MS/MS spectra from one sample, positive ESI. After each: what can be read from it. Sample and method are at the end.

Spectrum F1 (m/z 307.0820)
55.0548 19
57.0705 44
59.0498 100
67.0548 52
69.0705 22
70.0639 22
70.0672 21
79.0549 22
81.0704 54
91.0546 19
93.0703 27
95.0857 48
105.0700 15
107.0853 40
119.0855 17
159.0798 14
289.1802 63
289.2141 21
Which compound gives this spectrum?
Tentative composition C16H11N4O3+. This spectrum alone may not be enough to confirm it. Retention time: 5.8 min.

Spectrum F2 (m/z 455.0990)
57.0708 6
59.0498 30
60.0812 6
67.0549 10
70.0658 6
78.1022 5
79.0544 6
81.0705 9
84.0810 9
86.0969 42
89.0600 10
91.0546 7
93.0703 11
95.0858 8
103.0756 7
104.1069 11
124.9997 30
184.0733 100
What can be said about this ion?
Small ions: 104.1069 C5H14NO+, 95.0858 C7H11+, 93.0703 C7H9+, 91.0546 C7H7+, 89.0600 C4H9O2+, 86.0969 C5H12N+, 84.0810 C5H10N+, 81.0705 C6H9+, 79.0544 C6H7+, 70.0658 C4H8N+, 67.0549 C5H7+, 60.0812 C3H10N+, 59.0498 C3H7O+, 57.0708 C4H9+. Retention time: 5.8 min.

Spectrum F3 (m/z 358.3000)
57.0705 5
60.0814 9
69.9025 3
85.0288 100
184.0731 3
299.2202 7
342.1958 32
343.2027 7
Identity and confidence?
Small ions: 85.0288 C4H5O2+, 60.0814 C3H10N+. Often a marker: 85.0288 (the acylcarnitine marker); isomers are possible. Retention time: 5.7 min.

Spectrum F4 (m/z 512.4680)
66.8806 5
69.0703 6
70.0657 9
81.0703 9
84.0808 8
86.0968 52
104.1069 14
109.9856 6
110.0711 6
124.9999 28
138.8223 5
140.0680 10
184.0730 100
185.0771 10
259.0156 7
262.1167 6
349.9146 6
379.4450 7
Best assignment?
Small ions: 104.1069 C5H14NO+, 86.0968 C5H12N+, 84.0808 C5H10N+, 81.0703 C6H9+, 70.0657 C4H8N+, 69.0703 C5H9+. Retention time: 5.7 min.

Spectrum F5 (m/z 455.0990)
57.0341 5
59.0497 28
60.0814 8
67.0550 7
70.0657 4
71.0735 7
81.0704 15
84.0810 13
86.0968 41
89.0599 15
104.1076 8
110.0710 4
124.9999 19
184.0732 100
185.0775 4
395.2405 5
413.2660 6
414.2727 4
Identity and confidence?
Small ions: 104.1076 C5H14NO+, 89.0599 C4H9O2+, 86.0968 C5H12N+, 84.0810 C5H10N+, 81.0704 C6H9+, 67.0550 C5H7+, 60.0814 C3H10N+, 59.0497 C3H7O+. Often a marker: 89.0599 (polyethylene glycol unit); isomers are possible. Retention time: 5.8 min.

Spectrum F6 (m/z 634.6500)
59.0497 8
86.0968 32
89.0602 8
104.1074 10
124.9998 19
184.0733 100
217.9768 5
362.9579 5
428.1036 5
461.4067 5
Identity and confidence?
Small ions: 104.1074 C5H14NO+, 89.0602 C4H9O2+, 86.0968 C5H12N+, 59.0497 C3H7O+. Retention time: 5.7 min.

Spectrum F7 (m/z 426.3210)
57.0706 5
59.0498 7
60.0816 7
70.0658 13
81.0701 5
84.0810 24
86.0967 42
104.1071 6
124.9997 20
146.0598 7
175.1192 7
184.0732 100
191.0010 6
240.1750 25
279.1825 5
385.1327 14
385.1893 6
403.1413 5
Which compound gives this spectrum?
Small ions: 104.1071 C5H14NO+, 86.0967 C5H12N+, 84.0810 C5H10N+, 70.0658 C4H8N+, 60.0816 C3H10N+, 59.0498 C3H7O+. Often a marker: 84.0810 (lysine or pipecolate immonium); isomers are possible. Retention time: 5.8 min.

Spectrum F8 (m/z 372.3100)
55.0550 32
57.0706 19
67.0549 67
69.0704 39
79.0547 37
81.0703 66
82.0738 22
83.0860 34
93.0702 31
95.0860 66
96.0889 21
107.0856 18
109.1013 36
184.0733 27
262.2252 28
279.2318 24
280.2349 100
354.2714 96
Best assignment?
Tentative composition C21H42NO4+. (p = 0.88). Retention time: 5.8 min.
Peak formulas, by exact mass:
- 55.0550 C4H7+
- 57.0706 C4H9+
- 67.0549 C5H7+
- 69.0704 C5H9+
- 79.0547 C6H7+
- 81.0703 C6H9+
- 83.0860 C6H11+
- 93.0702 C7H9+
- 95.0860 C7H11+
- 107.0856 C8H11+
- 109.1013 C8H13+
- 279.2318 C18H31O2+ (C3H11NO2 lost)

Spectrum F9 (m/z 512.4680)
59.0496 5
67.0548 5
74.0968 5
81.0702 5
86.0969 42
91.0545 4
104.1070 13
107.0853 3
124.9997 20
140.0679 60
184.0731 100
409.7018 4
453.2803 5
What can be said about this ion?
Small ions: 104.1070 C5H14NO+, 86.0969 C5H12N+, 74.0968 C4H12N+, 67.0548 C5H7+, 59.0496 C3H7O+. Retention time: 5.8 min.

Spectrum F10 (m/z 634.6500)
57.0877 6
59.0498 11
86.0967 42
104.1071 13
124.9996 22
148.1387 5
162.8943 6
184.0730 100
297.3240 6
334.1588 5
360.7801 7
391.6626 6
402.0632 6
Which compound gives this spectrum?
Small ions: 104.1071 C5H14NO+, 86.0967 C5H12N+, 59.0498 C3H7O+. Retention time: 5.8 min.

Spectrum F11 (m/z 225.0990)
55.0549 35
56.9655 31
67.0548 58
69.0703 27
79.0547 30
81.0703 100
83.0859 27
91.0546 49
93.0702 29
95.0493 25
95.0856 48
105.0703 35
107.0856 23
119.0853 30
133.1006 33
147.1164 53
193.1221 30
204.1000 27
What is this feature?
Small ions: 107.0856 C8H11+, 105.0703 C8H9+, 95.0856 C7H11+, 93.0702 C7H9+, 91.0546 C7H7+, 83.0859 C6H11+, 81.0703 C6H9+, 79.0547 C6H7+, 69.0703 C5H9+, 67.0548 C5H7+, 55.0549 C4H7+. Often a marker: 91.0546 (benzyl or tropylium); isomers are possible. Retention time: 5.7 min.

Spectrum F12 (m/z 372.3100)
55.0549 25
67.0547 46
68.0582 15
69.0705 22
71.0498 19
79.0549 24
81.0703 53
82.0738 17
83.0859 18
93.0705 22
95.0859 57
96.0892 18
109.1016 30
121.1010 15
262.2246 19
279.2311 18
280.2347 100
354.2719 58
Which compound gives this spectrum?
Tentative composition C21H42NO4+. (p = 0.88). Retention time: 5.8 min.
Peak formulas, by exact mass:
- 55.0549 C4H7+
- 67.0547 C5H7+
- 69.0705 C5H9+
- 71.0498 C4H7O+
- 79.0549 C6H7+
- 81.0703 C6H9+
- 83.0859 C6H11+
- 93.0705 C7H9+
- 95.0859 C7H11+
- 109.1016 C8H13+
- 121.1010 C9H13+
- 279.2311 C18H31O2+ (C3H11NO2 lost)

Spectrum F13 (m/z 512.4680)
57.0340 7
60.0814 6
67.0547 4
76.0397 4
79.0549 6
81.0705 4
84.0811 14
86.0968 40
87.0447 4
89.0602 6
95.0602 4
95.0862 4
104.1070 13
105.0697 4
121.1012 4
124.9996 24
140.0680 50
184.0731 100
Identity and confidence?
Small ions: 104.1070 C5H14NO+, 89.0602 C4H9O2+, 86.0968 C5H12N+, 84.0811 C5H10N+, 79.0549 C6H7+, 60.0814 C3H10N+, 57.0340 C3H5O+. Retention time: 5.8 min.

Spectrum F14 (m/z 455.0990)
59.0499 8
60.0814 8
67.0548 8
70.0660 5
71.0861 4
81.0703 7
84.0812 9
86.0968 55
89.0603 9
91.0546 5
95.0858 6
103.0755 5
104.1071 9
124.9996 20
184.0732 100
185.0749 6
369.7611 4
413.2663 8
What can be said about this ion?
Small ions: 104.1071 C5H14NO+, 95.0858 C7H11+, 89.0603 C4H9O2+, 86.0968 C5H12N+, 84.0812 C5H10N+, 81.0703 C6H9+, 70.0660 C4H8N+, 67.0548 C5H7+, 60.0814 C3H10N+, 59.0499 C3H7O+. Retention time: 5.8 min.

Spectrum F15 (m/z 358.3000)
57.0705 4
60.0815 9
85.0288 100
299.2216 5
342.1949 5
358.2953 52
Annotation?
Small ions: 85.0288 C4H5O2+, 60.0815 C3H10N+. Often a marker: 85.0288 (the acylcarnitine marker); isomers are possible. Retention time: 5.8 min.

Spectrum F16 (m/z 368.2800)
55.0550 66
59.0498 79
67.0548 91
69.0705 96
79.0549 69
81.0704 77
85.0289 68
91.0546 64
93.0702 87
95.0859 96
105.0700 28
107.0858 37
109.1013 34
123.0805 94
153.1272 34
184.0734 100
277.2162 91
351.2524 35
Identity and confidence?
Precursor loses NH3 to 351.2524, C3H9NO2 to 277.2162. Small ions: 109.1013 C8H13+, 107.0858 C8H11+, 105.0700 C8H9+, 95.0859 C7H11+, 93.0702 C7H9+, 91.0546 C7H7+, 85.0289 C4H5O2+, 81.0704 C6H9+, 79.0549 C6H7+, 69.0705 C5H9+, 67.0548 C5H7+, 59.0498 C3H7O+, 55.0550 C4H7+. Often a marker: 91.0546 (benzyl or tropylium); isomers are possible. Retention time: 5.7 min.

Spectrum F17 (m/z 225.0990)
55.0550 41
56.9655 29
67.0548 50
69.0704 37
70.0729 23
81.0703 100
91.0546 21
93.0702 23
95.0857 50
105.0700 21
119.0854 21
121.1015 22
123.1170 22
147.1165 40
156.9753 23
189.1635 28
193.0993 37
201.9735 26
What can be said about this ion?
Candidate ion formulas, none certain: C9H13N4O3+ 0.13. Small ions: 121.1015 C9H13+, 105.0700 C8H9+, 95.0857 C7H11+, 93.0702 C7H9+, 91.0546 C7H7+, 81.0703 C6H9+, 69.0704 C5H9+, 67.0548 C5H7+, 55.0550 C4H7+. Often a marker: 91.0546 (benzyl or tropylium); isomers are possible. Retention time: 5.8 min.

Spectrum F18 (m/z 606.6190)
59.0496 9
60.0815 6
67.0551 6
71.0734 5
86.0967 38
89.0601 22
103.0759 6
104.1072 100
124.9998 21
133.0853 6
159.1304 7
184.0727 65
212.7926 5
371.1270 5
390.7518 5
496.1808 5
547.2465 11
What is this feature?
Small ions: 104.1072 C5H14NO+, 89.0601 C4H9O2+, 86.0967 C5H12N+, 67.0551 C5H7+, 60.0815 C3H10N+, 59.0496 C3H7O+. Often a marker: 104.1072 (choline), 89.0601 (polyethylene glycol unit); isomers are possible. Retention time: 5.8 min.

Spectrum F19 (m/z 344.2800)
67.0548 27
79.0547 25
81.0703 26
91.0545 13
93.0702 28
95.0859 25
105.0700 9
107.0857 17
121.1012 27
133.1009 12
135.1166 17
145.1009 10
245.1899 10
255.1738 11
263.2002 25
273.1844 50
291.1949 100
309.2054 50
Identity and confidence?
Ion formula C19H38NO4+; adduct and structure open. A better scan would help confirm this. (p = 0.90). Retention time: 5.7 min.
Peak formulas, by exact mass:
- 67.0548 C5H7+
- 79.0547 C6H7+
- 81.0703 C6H9+
- 91.0545 C7H7+
- 93.0702 C7H9+
- 95.0859 C7H11+
- 105.0700 C8H9+
- 107.0857 C8H11+
- 121.1012 C9H13+
- 133.1009 C10H13+
- 135.1166 C10H15+
- 145.1009 C11H13+
- 245.1899 C17H25O+ (C2H13NO3 lost)
- 263.2002 C17H27O2+ (C2H11NO2 lost)

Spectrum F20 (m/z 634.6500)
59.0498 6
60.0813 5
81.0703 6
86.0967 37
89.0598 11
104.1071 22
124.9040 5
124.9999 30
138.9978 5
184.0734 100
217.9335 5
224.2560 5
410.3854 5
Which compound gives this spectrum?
Small ions: 104.1071 C5H14NO+, 89.0598 C4H9O2+, 86.0967 C5H12N+, 81.0703 C6H9+, 59.0498 C3H7O+. Often a marker: 104.1071 (choline); isomers are possible. Retention time: 5.8 min.

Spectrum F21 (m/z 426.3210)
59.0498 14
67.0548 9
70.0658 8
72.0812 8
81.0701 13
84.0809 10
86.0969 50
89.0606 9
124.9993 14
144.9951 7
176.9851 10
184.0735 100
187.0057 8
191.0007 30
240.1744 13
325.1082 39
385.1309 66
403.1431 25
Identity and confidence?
Small ions: 89.0606 C4H9O2+, 86.0969 C5H12N+, 84.0809 C5H10N+, 81.0701 C6H9+, 72.0812 C4H10N+, 70.0658 C4H8N+, 67.0548 C5H7+, 59.0498 C3H7O+. Retention time: 5.7 min.

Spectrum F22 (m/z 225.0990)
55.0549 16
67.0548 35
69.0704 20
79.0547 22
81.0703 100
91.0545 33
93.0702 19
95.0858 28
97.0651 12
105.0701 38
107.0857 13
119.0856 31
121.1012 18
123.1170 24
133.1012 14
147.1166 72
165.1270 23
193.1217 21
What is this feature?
Small ions: 119.0856 C9H11+, 107.0857 C8H11+, 105.0701 C8H9+, 95.0858 C7H11+, 93.0702 C7H9+, 91.0545 C7H7+, 81.0703 C6H9+, 79.0547 C6H7+, 69.0704 C5H9+, 67.0548 C5H7+, 55.0549 C4H7+. Often a marker: 91.0545 (benzyl or tropylium); isomers are possible. Retention time: 5.8 min.

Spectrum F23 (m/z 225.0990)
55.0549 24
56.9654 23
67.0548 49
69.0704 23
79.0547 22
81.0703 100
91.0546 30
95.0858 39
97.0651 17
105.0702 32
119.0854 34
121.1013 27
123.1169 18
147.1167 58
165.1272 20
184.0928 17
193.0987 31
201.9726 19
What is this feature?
Small ions: 121.1013 C9H13+, 105.0702 C8H9+, 95.0858 C7H11+, 91.0546 C7H7+, 81.0703 C6H9+, 79.0547 C6H7+, 69.0704 C5H9+, 67.0548 C5H7+, 55.0549 C4H7+. Often a marker: 91.0546 (benzyl or tropylium); isomers are possible. Retention time: 5.8 min.

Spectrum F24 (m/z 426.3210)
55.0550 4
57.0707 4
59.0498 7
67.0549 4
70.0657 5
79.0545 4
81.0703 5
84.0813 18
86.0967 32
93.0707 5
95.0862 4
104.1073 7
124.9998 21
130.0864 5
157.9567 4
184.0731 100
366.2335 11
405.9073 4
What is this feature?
Small ions: 104.1073 C5H14NO+, 93.0707 C7H9+, 86.0967 C5H12N+, 84.0813 C5H10N+, 81.0703 C6H9+, 59.0498 C3H7O+. Often a marker: 84.0813 (lysine or pipecolate immonium); isomers are possible. Retention time: 5.8 min.

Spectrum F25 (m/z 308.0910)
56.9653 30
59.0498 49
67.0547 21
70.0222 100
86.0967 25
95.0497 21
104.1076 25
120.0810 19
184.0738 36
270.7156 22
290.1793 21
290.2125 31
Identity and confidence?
Small ions: 120.0810 C8H10N+, 104.1076 C5H14NO+, 86.0967 C5H12N+, 67.0547 C5H7+, 59.0498 C3H7O+. Often a marker: 120.0810 (phenylalanine immonium), 104.1076 (choline); isomers are possible. Retention time: 5.8 min.

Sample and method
Sample origin: Papio
Instrument: Q Exactive
Preparation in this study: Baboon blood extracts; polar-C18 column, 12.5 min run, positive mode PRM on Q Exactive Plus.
Material: blood
Method: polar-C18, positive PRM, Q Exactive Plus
Dataset: Massive UTEP BB Pos PRM 04192019
MassIVE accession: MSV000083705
